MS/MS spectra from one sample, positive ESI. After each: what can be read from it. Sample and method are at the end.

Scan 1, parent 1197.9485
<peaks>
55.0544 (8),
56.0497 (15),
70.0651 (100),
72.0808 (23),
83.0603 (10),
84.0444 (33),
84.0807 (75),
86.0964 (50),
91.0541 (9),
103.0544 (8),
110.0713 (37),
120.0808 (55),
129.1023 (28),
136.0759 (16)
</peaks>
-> By mass alone: 136.0759 C8H10NO+, 129.1023 C6H13N2O+, 120.0808 C8H10N+, 110.0713 C5H8N3+, 103.0544 C8H7+, 91.0541 C7H7+, 86.0964 C5H12N+, 84.0807 C5H10N+, 84.0444 C4H6NO+, 83.0603 C4H7N2+, 72.0808 C4H10N+, 70.0651 C4H8N+, 56.0497 C3H6N+, 55.0544 C4H7+. Often a marker: 136.0759 (tyrosine immonium), 120.0808 (phenylalanine immonium), 110.0713 (histidine immonium); isomers are possible. RT = 4.9 min

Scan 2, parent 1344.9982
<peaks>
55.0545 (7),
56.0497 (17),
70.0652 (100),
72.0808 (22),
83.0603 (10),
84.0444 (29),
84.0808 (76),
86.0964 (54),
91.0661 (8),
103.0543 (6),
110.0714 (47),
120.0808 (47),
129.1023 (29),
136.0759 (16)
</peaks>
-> By mass alone: 136.0759 C8H10NO+, 129.1023 C6H13N2O+, 120.0808 C8H10N+, 110.0714 C5H8N3+, 103.0543 C8H7+, 86.0964 C5H12N+, 84.0808 C5H10N+, 84.0444 C4H6NO+, 83.0603 C4H7N2+, 72.0808 C4H10N+, 70.0652 C4H8N+, 56.0497 C3H6N+, 55.0545 C4H7+. Often a marker: 136.0759 (tyrosine immonium), 120.0808 (phenylalanine immonium), 110.0714 (histidine immonium); isomers are possible. RT = 5.0 min

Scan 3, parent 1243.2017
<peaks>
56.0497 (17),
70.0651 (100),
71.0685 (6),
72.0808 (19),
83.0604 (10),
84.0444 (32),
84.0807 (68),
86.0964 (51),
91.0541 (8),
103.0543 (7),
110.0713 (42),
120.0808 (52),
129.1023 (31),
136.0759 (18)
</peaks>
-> By mass alone: 136.0759 C8H10NO+, 129.1023 C6H13N2O+, 120.0808 C8H10N+, 110.0713 C5H8N3+, 103.0543 C8H7+, 91.0541 C7H7+, 86.0964 C5H12N+, 84.0807 C5H10N+, 84.0444 C4H6NO+, 83.0604 C4H7N2+, 72.0808 C4H10N+, 70.0651 C4H8N+, 56.0497 C3H6N+. Often a marker: 136.0759 (tyrosine immonium), 120.0808 (phenylalanine immonium), 110.0713 (histidine immonium); isomers are possible. RT = 4.9 min

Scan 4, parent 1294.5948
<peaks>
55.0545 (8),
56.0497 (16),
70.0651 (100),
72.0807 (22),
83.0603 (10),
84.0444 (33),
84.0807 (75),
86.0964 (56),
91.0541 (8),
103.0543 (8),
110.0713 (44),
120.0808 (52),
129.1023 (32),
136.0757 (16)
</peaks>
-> By mass alone: 136.0757 C8H10NO+, 129.1023 C6H13N2O+, 120.0808 C8H10N+, 110.0713 C5H8N3+, 103.0543 C8H7+, 91.0541 C7H7+, 86.0964 C5H12N+, 84.0807 C5H10N+, 84.0444 C4H6NO+, 83.0603 C4H7N2+, 72.0807 C4H10N+, 70.0651 C4H8N+, 56.0497 C3H6N+, 55.0545 C4H7+. Often a marker: 136.0757 (tyrosine immonium), 120.0808 (phenylalanine immonium), 110.0713 (histidine immonium); isomers are possible. RT = 5.0 min

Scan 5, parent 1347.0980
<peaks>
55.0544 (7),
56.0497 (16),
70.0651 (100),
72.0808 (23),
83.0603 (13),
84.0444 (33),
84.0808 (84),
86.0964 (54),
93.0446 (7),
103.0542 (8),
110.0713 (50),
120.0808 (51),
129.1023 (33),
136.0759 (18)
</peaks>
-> By mass alone: 136.0759 C8H10NO+, 129.1023 C6H13N2O+, 120.0808 C8H10N+, 110.0713 C5H8N3+, 103.0542 C8H7+, 93.0446 C5H5N2+, 86.0964 C5H12N+, 84.0808 C5H10N+, 84.0444 C4H6NO+, 83.0603 C4H7N2+, 72.0808 C4H10N+, 70.0651 C4H8N+, 56.0497 C3H6N+, 55.0544 C4H7+. Often a marker: 136.0759 (tyrosine immonium), 120.0808 (phenylalanine immonium), 110.0713 (histidine immonium); isomers are possible. RT = 4.9 min

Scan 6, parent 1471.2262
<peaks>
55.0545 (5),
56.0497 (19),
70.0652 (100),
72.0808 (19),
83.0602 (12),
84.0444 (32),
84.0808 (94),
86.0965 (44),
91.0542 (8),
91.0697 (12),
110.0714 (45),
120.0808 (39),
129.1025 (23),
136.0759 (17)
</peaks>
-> By mass alone: 136.0759 C8H10NO+, 129.1025 C6H13N2O+, 120.0808 C8H10N+, 110.0714 C5H8N3+, 91.0542 C7H7+, 86.0965 C5H12N+, 84.0808 C5H10N+, 84.0444 C4H6NO+, 83.0602 C4H7N2+, 72.0808 C4H10N+, 70.0652 C4H8N+, 56.0497 C3H6N+, 55.0545 C4H7+. Often a marker: 136.0759 (tyrosine immonium), 120.0808 (phenylalanine immonium), 110.0714 (histidine immonium); isomers are possible. RT = 5.0 min

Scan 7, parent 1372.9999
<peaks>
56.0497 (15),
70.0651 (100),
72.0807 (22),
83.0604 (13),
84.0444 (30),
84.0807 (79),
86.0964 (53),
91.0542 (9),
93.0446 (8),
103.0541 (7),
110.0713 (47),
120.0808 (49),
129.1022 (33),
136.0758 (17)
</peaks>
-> By mass alone: 136.0758 C8H10NO+, 129.1022 C6H13N2O+, 120.0808 C8H10N+, 110.0713 C5H8N3+, 103.0541 C8H7+, 93.0446 C5H5N2+, 91.0542 C7H7+, 86.0964 C5H12N+, 84.0807 C5H10N+, 84.0444 C4H6NO+, 83.0604 C4H7N2+, 72.0807 C4H10N+, 70.0651 C4H8N+, 56.0497 C3H6N+. Often a marker: 136.0758 (tyrosine immonium), 120.0808 (phenylalanine immonium), 110.0713 (histidine immonium); isomers are possible. RT = 4.9 min

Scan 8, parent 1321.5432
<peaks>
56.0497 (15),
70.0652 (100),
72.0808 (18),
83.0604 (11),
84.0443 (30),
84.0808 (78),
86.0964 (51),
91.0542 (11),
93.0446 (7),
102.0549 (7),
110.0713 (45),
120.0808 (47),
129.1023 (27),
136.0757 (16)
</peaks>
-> By mass alone: 136.0757 C8H10NO+, 129.1023 C6H13N2O+, 120.0808 C8H10N+, 110.0713 C5H8N3+, 102.0549 C4H8NO2+, 93.0446 C5H5N2+, 91.0542 C7H7+, 86.0964 C5H12N+, 84.0808 C5H10N+, 84.0443 C4H6NO+, 83.0604 C4H7N2+, 72.0808 C4H10N+, 70.0652 C4H8N+, 56.0497 C3H6N+. Often a marker: 136.0757 (tyrosine immonium), 120.0808 (phenylalanine immonium), 110.0713 (histidine immonium); isomers are possible. RT = 5.0 min

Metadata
Sample origin: Mus musculus
Instrument: Q Exactive
Extract: 70% methanol
Material: blood serum
Study: BAAT knockout mouse metabolome
